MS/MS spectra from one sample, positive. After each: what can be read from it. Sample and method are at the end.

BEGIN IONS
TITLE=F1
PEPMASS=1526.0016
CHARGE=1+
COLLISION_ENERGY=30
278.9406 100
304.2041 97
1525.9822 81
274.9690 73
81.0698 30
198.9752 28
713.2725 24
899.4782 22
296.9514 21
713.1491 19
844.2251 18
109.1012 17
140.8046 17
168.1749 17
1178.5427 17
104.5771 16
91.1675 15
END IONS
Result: Ion formula probably C85H148NaO17P2+. Another ion of the same compound would help confirm this. Retention 574 s.

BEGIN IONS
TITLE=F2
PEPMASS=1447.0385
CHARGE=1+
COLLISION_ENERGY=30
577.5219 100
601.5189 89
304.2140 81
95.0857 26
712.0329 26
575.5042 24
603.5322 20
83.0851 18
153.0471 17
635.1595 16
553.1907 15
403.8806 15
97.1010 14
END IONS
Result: Ion formula probably C79H150NO17P2+. Some main peaks are unassigned, so the spectrum may be mixed. Retention 591 s.

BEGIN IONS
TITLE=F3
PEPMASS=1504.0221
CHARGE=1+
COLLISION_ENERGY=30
274.9693 100 C3H10NaO9P2+
903.5009 32
875.4753 30
601.5201 23
629.5461 22
1504.0034 21
304.1929 18
256.9581 12 C3H8NaO8P2+
95.0854 11 C7H11+
304.2325 10
901.4774 9
109.1011 9 C8H13+
81.0698 9 C6H9+
603.5406 8
627.5286 8
1445.9432 7 C79H140NaO17P2+ loss of C4H10
712.5647 7
624.4369 7
400.8869 7
93.0695 7 C7H9+
615.6706 7
615.5558 7
END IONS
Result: A weak lead: CL 74:6, C83H150O17P2, [M+Na]+. Another ion of the same compound would help confirm this. Retention 595 s.

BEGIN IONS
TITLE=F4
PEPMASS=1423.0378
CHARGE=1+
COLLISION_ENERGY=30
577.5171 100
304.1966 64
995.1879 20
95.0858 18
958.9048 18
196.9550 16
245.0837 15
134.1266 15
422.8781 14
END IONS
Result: Ion formula probably C77H150NO17P2+. Some main peaks are unassigned, so the spectrum may be mixed. Retention 608 s.

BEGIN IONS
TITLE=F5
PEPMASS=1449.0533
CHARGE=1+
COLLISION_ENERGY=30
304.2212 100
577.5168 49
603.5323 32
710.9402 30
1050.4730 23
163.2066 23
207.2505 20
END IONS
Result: Ion formula probably C79H152NO17P2+. Some main peaks are unassigned, so the spectrum may be mixed. Retention 611 s.

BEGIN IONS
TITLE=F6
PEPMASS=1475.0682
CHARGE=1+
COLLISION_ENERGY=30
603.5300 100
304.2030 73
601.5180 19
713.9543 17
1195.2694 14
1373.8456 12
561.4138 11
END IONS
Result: Ion formula probably C81H154NO17P2+. Some main peaks are unassigned, so the spectrum may be mixed. Retention 613 s.

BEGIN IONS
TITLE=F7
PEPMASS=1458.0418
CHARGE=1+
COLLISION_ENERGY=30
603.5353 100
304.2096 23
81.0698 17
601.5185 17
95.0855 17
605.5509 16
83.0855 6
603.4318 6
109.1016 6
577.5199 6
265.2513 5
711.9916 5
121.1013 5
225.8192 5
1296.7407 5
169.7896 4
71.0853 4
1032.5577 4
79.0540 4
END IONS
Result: Ion formula probably C81H151O17P2+. Another ion of the same compound would help confirm this. Some main peaks are unassigned, so the spectrum may be mixed. Retention 615 s.

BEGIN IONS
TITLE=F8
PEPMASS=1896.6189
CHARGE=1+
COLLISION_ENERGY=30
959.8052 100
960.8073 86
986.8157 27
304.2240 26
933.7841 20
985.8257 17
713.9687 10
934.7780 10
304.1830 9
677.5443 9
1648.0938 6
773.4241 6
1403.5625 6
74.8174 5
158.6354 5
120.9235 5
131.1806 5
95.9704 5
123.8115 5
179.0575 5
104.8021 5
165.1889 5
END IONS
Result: Ion formula probably C122H216NaO12+. Some main peaks are unassigned, so the spectrum may be mixed. Retention 653 s.

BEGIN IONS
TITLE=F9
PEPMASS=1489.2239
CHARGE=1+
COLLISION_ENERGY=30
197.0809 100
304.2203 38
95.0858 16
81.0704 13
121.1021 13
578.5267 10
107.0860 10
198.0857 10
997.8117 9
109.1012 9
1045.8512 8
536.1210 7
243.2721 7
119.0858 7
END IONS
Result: Low-mass fragments fit 119.0858 C9H11+, 109.1012 C8H13+, 107.0860 C8H11+, 95.0858 C7H11+, 81.0704 C6H9+. Retention 718 s.

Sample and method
Species: Homo sapiens
Instrument: Thermo Q Exactive HF hybrid Orbitrap
Treatment: fatty acid supplementation
Method: reversed phase C18, positive mode
Time: 12 days
Mass range: highmz
Material: iPSC-derived cardiomyocytes
Genotype: HADHA mutant
Project: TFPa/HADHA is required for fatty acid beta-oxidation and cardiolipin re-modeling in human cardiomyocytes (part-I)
